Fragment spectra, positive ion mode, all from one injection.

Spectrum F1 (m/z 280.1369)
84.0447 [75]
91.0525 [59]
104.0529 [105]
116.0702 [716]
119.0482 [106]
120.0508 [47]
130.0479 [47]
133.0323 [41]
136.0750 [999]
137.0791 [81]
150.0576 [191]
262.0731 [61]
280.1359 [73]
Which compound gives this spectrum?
Fragments with one fitting formula: 116.0702 C5H10NO2+, 84.0447 C4H6NO+. Candidate ion formulas, none certain: C15H22NO2S+ (59% of fragment height). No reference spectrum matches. tR 0.8 min.

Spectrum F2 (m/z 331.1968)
90.0544 [612] = C3H8NO2+
123.0549 [360] = C6H7N2O+
136.0612 [452]
149.0583 [957] = C7H7N3O+•
196.1452 [529]
197.1285 [430] = C10H17N2O2+
203.1324 [180]
214.1540 [197] = C10H20N3O2+
224.1392 [215] = C11H18N3O2+
225.1172 [312]
242.1405 [165]
313.1871 [999] = C14H25N4O4+ loss of H2O
314.1833 [225]
331.1996 [257] = C14H27N4O5+ precursor
Which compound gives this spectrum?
Ion C14H27N4O5+, likely [M+H]+ of C14H26N4O5; structure open. A better scan would help confirm this. Estimated probability 0.88. tR 0.7 min.
Candidates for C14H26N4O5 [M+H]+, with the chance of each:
  Gln-Leu-Ala, CC(C)CC(NC(=O)C(N)CCC(N)=O)C(=O)NC(C)C(=O)O (14%)
  Gln-Ile-Ala, CCC(C)C(NC(=O)C(N)CCC(N)=O)C(=O)NC(C)C(=O)O (5%)
  other (81%)

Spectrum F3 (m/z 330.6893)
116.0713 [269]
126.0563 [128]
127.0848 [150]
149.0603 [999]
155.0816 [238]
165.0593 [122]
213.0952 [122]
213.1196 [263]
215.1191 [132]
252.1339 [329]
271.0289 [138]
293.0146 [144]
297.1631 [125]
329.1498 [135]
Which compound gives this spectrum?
Fragments with one fitting formula: 116.0713 C5H10NO2+. No formula scored well. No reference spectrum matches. tR 2.2 min.

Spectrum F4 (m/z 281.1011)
83.0872 [86]
104.0521 [156]
119.0316 [78]
130.0497 [103] = C5H8NO3+
133.0325 [105]
136.0630 [999] = C7H8N2O+•
150.0545 [91]
151.0619 [72] = C6H7N4O+
162.0410 [529] = C6H4N5O+
179.0654 [84]
191.0392 [65]
193.1198 [70] = C8H13N6+ loss of C2O4
279.1035 [122]
281.0987 [282] = C10H13N6O4+ precursor
Which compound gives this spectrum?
Ion C10H13N6O4+, likely [M+H]+ of C10H12N6O4; structure open. A better scan would help confirm this. Estimated probability 0.76. tR 1.1 min.
Candidates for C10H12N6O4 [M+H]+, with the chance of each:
  3-hydroxy-2-(7H-purin-6-ylcarbamoylamino)butanoic acid, CC(O)C(NC(=O)Nc1ncnc2nc[nH]c12)C(=O)O (25%)
  5-(6-aminopurin-9-yl)-3,4-dihydroxyoxolane-2-carboxamide, NC(=O)C1OC(n2cnc3c(N)ncnc32)C(O)C1O (5%)
  CC(O)C(NC(=O)Nc1ncnc2[nH]ncc12)C(=O)O (3%)
  other (67%)

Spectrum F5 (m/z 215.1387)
116.0708 [999] = C5H10NO2+ loss of C5H9NO
117.0717 [76]
129.1021 [44] = C6H13N2O+ loss of C4H6O2
215.1396 [716] = C10H19N2O3+ precursor
Best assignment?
Ion C10H19N2O3+, likely [M+H]+ of C10H18N2O3; structure open. Likely class: Carboxylic acids and derivatives. A better scan would help confirm this. Estimated probability 0.92. tR 0.6 min.

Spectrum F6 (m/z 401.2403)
177.0186 [52] = C9H5O4+
187.1077 [999] = C8H15N2O3+
187.1415 [121]
188.1137 [120]
215.0259 [45]
215.1299 [48]
368.7074 [47]
What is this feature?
Tentative composition C18H33N4O6+. Estimated probability 0.55. tR 1.5 min.

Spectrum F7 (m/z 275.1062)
86.0967 [168] = C5H12N+
114.0367 [579] = C5H8NS+
115.0383 [121]
116.0333 [113] = C4H6NO3+
116.0700 [540] = C5H10NO2+
132.0142 [100]
132.0480 [771] = C5H10NOS+
157.1302 [312]
174.0528 [105]
185.1292 [270] = C9H17N2O2+ loss of C2H2O2S
202.0534 [165] = C8H12NO3S+ loss of C3H7NO
257.0929 [338]
258.0992 [142]
275.1042 [999] = C11H19N2O4S+ precursor
What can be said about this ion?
Ion C11H19N2O4S+, likely [M+H]+ of C11H18N2O4S; structure open. Likely class: Carboxylic acids and derivatives. A better scan would help confirm this. Estimated probability 0.89. tR 0.7 min.

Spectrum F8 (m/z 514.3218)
121.0672 [69]
153.0876 [84] = C4H13N2O4+
187.1072 [999] = C8H15N2O3+
188.1105 [173]
207.0692 [89]
215.1431 [78] = C15H19O+
289.9635 [73]
300.1967 [175]
302.1754 [120]
310.2185 [93]
342.2000 [93] = C16H28N3O5+
384.1919 [71]
450.4965 [107]
514.3153 [131]
Best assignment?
Tentative composition C24H44N5O7+. A better scan would help confirm this. Estimated probability 0.72. tR 2.8 min.

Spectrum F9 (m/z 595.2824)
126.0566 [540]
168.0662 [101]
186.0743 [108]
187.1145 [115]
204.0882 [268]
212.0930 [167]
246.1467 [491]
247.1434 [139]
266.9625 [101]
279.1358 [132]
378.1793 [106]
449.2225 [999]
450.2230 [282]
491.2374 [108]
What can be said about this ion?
Neutral losses: C6H10O4 to 449.2225. Fragments with one fitting formula: 168.0662 C8H10NO3+. No formula scored well. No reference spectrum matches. tR 0.8 min.

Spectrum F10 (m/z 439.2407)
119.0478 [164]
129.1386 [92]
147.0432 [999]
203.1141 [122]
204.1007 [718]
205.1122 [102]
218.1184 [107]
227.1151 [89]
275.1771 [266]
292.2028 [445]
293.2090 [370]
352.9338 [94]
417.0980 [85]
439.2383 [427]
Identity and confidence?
Tentative composition C25H32N3O4+. What was isolated is the M+1 isotope of that ion. Estimated probability 0.53. tR 2.8 min.

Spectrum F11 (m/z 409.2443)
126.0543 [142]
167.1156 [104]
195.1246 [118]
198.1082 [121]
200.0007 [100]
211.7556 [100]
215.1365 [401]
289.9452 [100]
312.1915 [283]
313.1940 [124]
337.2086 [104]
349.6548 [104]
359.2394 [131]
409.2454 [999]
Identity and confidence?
Composition C20H33N4O5+; not identified further. A better scan would help confirm this. tR 1.5 min.

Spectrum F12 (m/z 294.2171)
75.0256 [41]
120.0792 [73]
129.1018 [45] = C6H13N2O+
144.0672 [39]
145.0487 [39]
148.0746 [38] = C9H10NO+
149.0616 [47]
206.1183 [845] = C12H16NO2+ loss of C4H12N2
207.1206 [95]
223.1470 [68]
276.1441 [75]
277.1902 [273] = C16H25N2O2+ loss of NH3
278.1925 [144]
294.2178 [999] = C16H28N3O2+ precursor
What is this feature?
Ion C16H28N3O2+, likely [M+H]+ of C16H27N3O2; structure open. A better scan would help confirm this. Estimated probability 0.73. tR 0.6 min.

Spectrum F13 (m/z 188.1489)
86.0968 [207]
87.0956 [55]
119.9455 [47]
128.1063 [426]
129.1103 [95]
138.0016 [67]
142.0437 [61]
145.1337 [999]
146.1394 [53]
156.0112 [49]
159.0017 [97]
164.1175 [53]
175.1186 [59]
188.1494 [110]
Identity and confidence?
Fragments with one fitting formula: 145.1337 C7H17N2O+, 86.0968 C5H12N+. No formula scored well. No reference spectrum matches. tR 0.9 min.

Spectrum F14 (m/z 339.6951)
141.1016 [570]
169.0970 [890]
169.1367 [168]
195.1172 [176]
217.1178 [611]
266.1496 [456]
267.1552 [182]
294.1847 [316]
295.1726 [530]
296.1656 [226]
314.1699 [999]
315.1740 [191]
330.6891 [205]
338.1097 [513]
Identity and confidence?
No formula scored well. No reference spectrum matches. tR 2.2 min.

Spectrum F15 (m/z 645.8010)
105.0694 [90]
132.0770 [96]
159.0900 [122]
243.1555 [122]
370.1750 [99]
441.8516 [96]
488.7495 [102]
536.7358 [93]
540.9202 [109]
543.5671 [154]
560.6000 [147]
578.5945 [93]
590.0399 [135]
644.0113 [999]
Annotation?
Fragments with one fitting formula: 105.0694 C8H9+. No formula scored well. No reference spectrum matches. tR 3.0 min.

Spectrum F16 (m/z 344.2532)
86.0962 [599] = C5H12N+
132.1003 [233]
146.1184 [193]
163.0775 [252]
185.1638 [999] = C10H21N2O+
186.1752 [121]
201.1289 [128]
213.0861 [151]
213.1601 [924] = C11H21N2O2+
227.1795 [134]
231.1726 [193]
247.1504 [121]
337.6967 [118]
344.2518 [295] = C17H34N3O4+ precursor
Best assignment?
Ion C17H34N3O4+, likely [M+H]+ of C17H33N3O4; structure open. A better scan would help confirm this. Estimated probability 0.72. tR 2.8 min.
Candidates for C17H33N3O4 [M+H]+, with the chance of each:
  Ile-Val-Leu, CCC(C)C(N)C(=O)NC(C(=O)NC(CC(C)C)C(=O)O)C(C)C (6%)
  CCC(C)C(N)C(=O)N1CCCC1C(O)NC(C(=O)O)C(C)CC (4%)
  Leu-Val-Leu, CC(C)CC(N)C(=O)NC(C(=O)NC(CC(C)C)C(=O)O)C(C)C (3%)
  Val-Ile-Leu, CCC(C)C(NC(=O)C(N)C(C)C)C(=O)NC(CC(C)C)C(=O)O (3%)
  Leu-Val-Ile, CCC(C)C(NC(=O)C(NC(=O)C(N)CC(C)C)C(C)C)C(=O)O (3%)
  other (81%)

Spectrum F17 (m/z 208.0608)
143.9930 [45]
162.0550 [999] = C9H8NO2+ loss of CH2O2
163.0344 [78]
163.0552 [52]
186.9748 [75]
190.0493 [125] = C10H8NO3+ loss of H2O
203.9590 [42]
208.0601 [138] = C10H10NO4+ precursor
Annotation?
Ion C10H10NO4+, likely [M+H]+ of C10H9NO4; structure open. A better scan would help confirm this. Estimated probability 0.92. tR 1.5 min.

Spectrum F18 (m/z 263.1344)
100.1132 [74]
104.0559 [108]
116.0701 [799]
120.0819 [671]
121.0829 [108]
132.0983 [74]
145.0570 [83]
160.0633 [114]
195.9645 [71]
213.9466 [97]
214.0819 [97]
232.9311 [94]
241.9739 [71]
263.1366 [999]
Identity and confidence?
Fragments with one fitting formula: 116.0701 C5H10NO2+. No formula scored well. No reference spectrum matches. tR 1.8 min.

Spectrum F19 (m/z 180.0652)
81.0673 [57]
105.0322 [999] = C7H5O+ loss of C2H5NO2
106.0371 [47]
117.9457 [43]
134.0568 [55]
148.0540 [72]
158.1046 [47]
162.0923 [68]
177.0634 [57]
180.0659 [406] = C9H10NO3+ precursor
Which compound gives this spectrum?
Composition C9H10NO3+; not identified further. Likely class: Benzene and substituted derivatives. A better scan would help confirm this. Estimated probability 0.98. tR 1.4 min.

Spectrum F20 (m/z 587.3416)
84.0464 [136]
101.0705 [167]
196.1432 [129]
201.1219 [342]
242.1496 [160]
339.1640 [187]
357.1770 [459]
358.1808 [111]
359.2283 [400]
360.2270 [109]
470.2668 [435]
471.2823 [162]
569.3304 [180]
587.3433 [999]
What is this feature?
Neutral losses: H2O to 569.3304. Fragments with one fitting formula: 101.0705 C4H9N2O+. No formula scored well. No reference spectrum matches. tR 2.7 min.

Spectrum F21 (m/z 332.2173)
86.0969 [285] = C5H12N+
132.1023 [236] = C6H14NO2+
149.0587 [787] = C9H9O2+
150.0636 [232]
155.0782 [82]
173.1283 [999] = C8H17N2O2+
201.0987 [80]
201.1249 [849] = C12H15N3+•
202.1250 [102]
209.1438 [73]
213.1240 [421] = C10H17N2O3+
214.1213 [71] = C14H16NO+
252.1377 [102]
314.2096 [86]
Identity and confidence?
Ion C15H30N3O5+, likely [M+H]+ of C15H29N3O5; structure open. A better scan would help confirm this. Estimated probability 0.91. tR 2.5 min.
Candidates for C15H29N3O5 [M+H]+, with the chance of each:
  Ser-Leu-Leu, CC(C)CC(NC(=O)C(CC(C)C)NC(=O)C(N)CO)C(=O)O (14%)
  Ser-Ile-Leu, CCC(C)C(NC(=O)C(N)CO)C(=O)NC(CC(C)C)C(=O)O (4%)
  Ser-Leu-Ile, CCC(C)C(NC(=O)C(CC(C)C)NC(=O)C(N)CO)C(=O)O (4%)
  Ser-Ile-Ile, CCC(C)C(NC(=O)C(NC(=O)C(N)CO)C(C)CC)C(=O)O (3%)
  other (75%)

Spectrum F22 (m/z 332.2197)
86.0990 [168]
87.0531 [113]
105.0378 [117]
130.9957 [168]
149.0588 [999] = C9H9O2+
150.0456 [106]
173.1319 [151] = C13H17+
187.1432 [113]
197.1276 [124]
215.1416 [124] = C15H19O+
274.1754 [106]
301.1917 [130]
303.0841 [106]
330.2011 [141]
Annotation?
Tentative composition C20H30NO3+. A better scan would help confirm this. Estimated probability 0.71. tR 2.0 min.

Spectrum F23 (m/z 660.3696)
127.0864 [118] = C6H11N2O+
155.0819 [316] = C7H11N2O2+
213.1223 [226] = C10H17N2O3+
252.1378 [240] = C17H18NO+
294.1862 [75]
343.1308 [576]
344.1396 [144] = C21H18N3O2+
345.1280 [67]
349.1924 [125]
448.2532 [249]
449.2547 [144]
506.3015 [126] = C30H40N3O4+
526.2078 [74]
660.3699 [999] = C32H50N7O8+ precursor
Best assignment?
Ion C32H50N7O8+, likely [M+H]+ of C32H49N7O8; structure open. A better scan would help confirm this. Estimated probability 0.76. tR 2.3 min.
Candidates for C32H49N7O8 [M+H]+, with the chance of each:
  CC(C)C(NC(=O)C1CCCN1C(=O)C1CCCN1C(=O)C1CCCN1C(=O)CN)C(=O)N1CCCC1C(=O)N1CCCC1C(=O)O (in silico) (11%)
  other (89%)

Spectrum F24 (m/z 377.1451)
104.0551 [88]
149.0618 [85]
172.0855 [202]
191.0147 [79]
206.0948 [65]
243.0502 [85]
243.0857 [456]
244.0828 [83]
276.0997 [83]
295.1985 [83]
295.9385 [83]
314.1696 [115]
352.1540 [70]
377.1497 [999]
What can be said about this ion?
Candidate ion formulas, none certain: C17H21N4O6+ (54% of fragment height). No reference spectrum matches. tR 2.3 min.

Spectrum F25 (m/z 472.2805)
137.0649 [48]
141.0722 [74]
205.1319 [66] = C12H17N2O+
206.1145 [221]
207.1132 [50] = C11H15N2O2+
217.1231 [49] = C14H17O2+
236.1281 [220] = C13H18NO3+
295.1786 [54] = C19H23N2O+
307.1182 [49]
314.1670 [52] = C23H22O+•
391.2265 [47]
428.9420 [55]
455.2639 [53]
472.2820 [999] = C26H38N3O5+ precursor
Annotation?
Ion C26H38N3O5+, likely [M+H]+ of C26H37N3O5; structure open. A better scan would help confirm this. Estimated probability 0.87. tR 2.7 min.

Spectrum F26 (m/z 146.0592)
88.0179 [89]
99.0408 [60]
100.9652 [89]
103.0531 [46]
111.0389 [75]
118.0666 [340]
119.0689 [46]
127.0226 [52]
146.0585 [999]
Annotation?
Tentative composition C9H8NO+. A better scan would help confirm this. tR 1.0 min.

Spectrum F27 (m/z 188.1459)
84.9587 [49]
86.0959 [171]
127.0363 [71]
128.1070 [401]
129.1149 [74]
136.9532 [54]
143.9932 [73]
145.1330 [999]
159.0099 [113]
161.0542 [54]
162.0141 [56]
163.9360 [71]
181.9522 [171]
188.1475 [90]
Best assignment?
Fragments with one fitting formula: 86.0959 C5H12N+. No formula scored well. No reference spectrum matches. tR 0.9 min.

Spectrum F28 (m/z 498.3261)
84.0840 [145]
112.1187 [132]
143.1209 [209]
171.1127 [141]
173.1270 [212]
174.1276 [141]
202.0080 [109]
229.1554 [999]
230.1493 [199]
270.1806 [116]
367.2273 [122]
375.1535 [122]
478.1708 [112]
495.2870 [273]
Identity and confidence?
Fragments with one fitting formula: 174.1276 C12H16N+. No formula scored well. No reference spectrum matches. tR 2.9 min.

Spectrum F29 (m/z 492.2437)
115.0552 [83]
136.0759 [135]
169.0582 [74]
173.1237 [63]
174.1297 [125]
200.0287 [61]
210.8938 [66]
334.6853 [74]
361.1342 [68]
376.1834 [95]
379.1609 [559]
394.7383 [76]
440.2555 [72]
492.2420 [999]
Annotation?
Fragments with one fitting formula: 136.0759 C8H10NO+. No formula scored well. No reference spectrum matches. tR 2.8 min.

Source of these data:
Organism: Homo sapiens
Instrument: impact
Sample: clinical group: healthy; method: C18 reverse phase, ESI positive, Maxis Impact HD; material: feces; extract: ethanol-water (9:1); time: day 2
Dataset: Malawi Legume Study
